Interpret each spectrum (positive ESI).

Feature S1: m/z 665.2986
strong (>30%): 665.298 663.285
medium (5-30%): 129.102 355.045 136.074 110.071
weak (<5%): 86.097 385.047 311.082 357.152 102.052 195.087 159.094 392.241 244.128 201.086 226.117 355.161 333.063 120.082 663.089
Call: Fragments with one fitting formula: 120.082 C8H10N+, 86.097 C5H12N+. Possible markers: 86.097 (leucine or isoleucine immonium). RT 230 s.

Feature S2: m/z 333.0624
strong (>30%): 333.062 [C12H14N4NaO4S+ precursor]
medium (5-30%): 156.076 [C6H10N3O2+] 156.010 312.086 108.045 [C6H6NO+] 331.204
weak (<5%): 157.078 177.052 [C8H10NaO3+] 311.077
Call: Tentatively Sulfadimethoxine, COc1cc(NS(=O)(=O)c2ccc(N)cc2)nc(OC)n1 (C12H14N4O4S, [M+Na]+). Likely class: Benzene and substituted derivatives. A better scan would help confirm this. (p = 0.61). RT 231 s.
Ranked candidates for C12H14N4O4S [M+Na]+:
0.61 Sulfadimethoxine, COc1cc(NS(=O)(=O)c2ccc(N)cc2)nc(OC)n1
0.11 Sulfadoxine, COc1ncnc(NS(=O)(=O)c2ccc(N)cc2)c1OC
0.03 sulphamoprine, COc1cc(OC)nc(NS(=O)(=O)c2ccc(N)cc2)n1
0.25 none of these

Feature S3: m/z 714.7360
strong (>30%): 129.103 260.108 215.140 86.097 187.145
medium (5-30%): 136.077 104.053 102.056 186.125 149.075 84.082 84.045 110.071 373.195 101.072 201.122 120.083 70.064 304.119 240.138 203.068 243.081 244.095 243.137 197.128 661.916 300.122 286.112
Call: Fragments with one fitting formula: 136.077 C8H10NO+, 102.056 C4H8NO2+, 101.072 C4H9N2O+, 86.097 C5H12N+, 84.045 C4H6NO+, 70.064 C4H8N+. Possible markers: 136.077 (tyrosine immonium), 86.097 (leucine or isoleucine immonium), 84.045 (glutamate or glutamine fragment). RT 236 s.

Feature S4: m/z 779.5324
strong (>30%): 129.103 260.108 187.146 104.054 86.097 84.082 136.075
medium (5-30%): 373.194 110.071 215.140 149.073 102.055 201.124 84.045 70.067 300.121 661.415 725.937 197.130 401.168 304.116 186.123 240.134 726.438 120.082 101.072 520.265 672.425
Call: Fragments with one fitting formula: 129.103 C6H13N2O+, 120.082 C8H10N+, 102.055 C4H8NO2+, 86.097 C5H12N+, 84.082 C5H10N+, 84.045 C4H6NO+. Possible markers: 86.097 (leucine or isoleucine immonium), 84.082 (lysine or pipecolate immonium), 84.045 (glutamate or glutamine fragment). RT 236 s.

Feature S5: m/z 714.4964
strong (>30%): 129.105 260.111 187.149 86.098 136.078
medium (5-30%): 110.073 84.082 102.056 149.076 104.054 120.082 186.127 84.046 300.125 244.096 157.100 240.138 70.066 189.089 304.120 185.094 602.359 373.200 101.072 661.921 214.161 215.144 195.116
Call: Fragments with one fitting formula: 120.082 C8H10N+, 102.056 C4H8NO2+, 101.072 C4H9N2O+, 70.066 C4H8N+. Possible markers: 120.082 (phenylalanine immonium). RT 237 s.

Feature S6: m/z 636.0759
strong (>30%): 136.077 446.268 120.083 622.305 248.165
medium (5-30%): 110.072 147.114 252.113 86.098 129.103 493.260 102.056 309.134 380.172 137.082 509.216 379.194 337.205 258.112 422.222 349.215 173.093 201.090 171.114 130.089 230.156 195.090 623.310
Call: Fragments with one fitting formula: 129.103 C6H13N2O+, 102.056 C4H8NO2+. RT 240 s.

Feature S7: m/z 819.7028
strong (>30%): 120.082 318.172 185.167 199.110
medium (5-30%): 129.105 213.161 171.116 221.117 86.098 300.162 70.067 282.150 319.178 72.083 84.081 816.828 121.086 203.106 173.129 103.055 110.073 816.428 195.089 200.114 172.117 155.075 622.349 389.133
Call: Fragments with one fitting formula: 103.055 C8H7+, 84.081 C5H10N+. RT 243 s.

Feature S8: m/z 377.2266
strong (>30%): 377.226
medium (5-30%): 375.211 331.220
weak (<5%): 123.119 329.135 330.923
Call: Tentative composition C21H30FN2O3+. A better scan would help confirm this. RT 300 s.

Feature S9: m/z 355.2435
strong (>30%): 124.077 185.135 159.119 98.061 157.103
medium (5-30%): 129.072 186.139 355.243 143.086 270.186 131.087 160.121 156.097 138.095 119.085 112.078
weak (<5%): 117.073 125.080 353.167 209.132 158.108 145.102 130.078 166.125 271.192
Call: Fragments with one fitting formula: 143.086 C11H11+, 124.077 C7H10NO+, 119.085 C9H11+, 98.061 C5H8NO+. RT 306 s.

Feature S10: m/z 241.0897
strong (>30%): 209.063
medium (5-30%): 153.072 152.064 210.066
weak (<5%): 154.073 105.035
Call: Neutral losses: CH4O to 209.063. Ranked ion formulas (unconfirmed): C12H17O3S+ (40% of fragment height). RT 319 s.

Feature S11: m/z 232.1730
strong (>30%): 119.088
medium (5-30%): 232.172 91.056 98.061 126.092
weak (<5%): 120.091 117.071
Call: Unknown. RT 321 s.

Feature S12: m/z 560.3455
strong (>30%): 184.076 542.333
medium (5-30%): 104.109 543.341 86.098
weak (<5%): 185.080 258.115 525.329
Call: Neutral losses: H2O to 542.333. RT 325 s.

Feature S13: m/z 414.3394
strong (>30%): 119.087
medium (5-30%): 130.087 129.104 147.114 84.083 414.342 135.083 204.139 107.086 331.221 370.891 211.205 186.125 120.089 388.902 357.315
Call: Fragments with one fitting formula: 119.087 C9H11+, 107.086 C8H11+. Ranked ion formulas (unconfirmed): C27H44NO2+ (47% of fragment height). RT 331 s.

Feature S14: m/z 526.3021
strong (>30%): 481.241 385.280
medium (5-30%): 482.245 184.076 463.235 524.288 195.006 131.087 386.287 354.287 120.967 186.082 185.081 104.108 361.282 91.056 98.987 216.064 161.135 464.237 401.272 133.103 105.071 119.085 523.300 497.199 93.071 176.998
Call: Fragments with one fitting formula: 119.085 C9H11+, 105.071 C8H9+, 104.108 C5H14NO+, 93.071 C7H9+. RT 374 s.

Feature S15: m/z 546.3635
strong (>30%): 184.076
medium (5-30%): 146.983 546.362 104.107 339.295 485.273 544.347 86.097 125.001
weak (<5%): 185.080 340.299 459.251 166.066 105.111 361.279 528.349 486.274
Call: Fragments with one fitting formula: 104.107 C5H14NO+, 86.097 C5H12N+. Possible markers: 104.107 (choline). RT 388 s.

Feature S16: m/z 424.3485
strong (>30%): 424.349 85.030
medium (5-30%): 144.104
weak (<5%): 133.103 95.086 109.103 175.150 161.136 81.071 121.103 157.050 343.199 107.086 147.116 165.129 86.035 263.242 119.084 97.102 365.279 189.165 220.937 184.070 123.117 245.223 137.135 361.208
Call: Fragments with one fitting formula: 95.086 C7H11+, 81.071 C6H9+. RT 395 s.

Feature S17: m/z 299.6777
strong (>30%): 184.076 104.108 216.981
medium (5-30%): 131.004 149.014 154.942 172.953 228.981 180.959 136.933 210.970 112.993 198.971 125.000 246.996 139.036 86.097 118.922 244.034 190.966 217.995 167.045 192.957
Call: Fragments with one fitting formula: 86.097 C5H12N+. RT 423 s.

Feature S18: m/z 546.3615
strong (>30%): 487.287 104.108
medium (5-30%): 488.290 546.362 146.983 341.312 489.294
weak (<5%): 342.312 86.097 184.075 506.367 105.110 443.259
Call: Neutral losses: C3H9N to 487.287. Fragments with one fitting formula: 104.108 C5H14NO+. Possible markers: 104.108 (choline). RT 424 s.

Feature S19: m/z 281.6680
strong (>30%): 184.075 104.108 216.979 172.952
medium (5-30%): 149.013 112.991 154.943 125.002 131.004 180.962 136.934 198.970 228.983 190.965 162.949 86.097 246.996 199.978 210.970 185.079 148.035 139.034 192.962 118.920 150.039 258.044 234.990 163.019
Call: No annotation. RT 425 s.

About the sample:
Organism: Mus musculus
MS platform: impact
Preparation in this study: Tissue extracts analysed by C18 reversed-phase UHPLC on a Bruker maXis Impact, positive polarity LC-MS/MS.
Material: cervix
Method: C18 RP-UHPLC positive maXis Impact
